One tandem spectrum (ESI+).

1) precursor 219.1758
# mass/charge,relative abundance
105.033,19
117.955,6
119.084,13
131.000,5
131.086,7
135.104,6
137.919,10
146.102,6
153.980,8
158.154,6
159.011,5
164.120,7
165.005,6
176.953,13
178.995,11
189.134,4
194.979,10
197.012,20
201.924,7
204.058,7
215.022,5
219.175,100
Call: Tentative composition C15H23O+. This scan alone may not settle the call. Observed at 5.4 min.

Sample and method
MS platform: maXis
Preparation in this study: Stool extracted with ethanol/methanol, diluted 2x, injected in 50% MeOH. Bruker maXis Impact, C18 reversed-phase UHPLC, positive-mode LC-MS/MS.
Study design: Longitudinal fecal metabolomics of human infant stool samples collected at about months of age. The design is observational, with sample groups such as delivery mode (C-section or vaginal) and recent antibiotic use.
Run type: pooled QC
Project: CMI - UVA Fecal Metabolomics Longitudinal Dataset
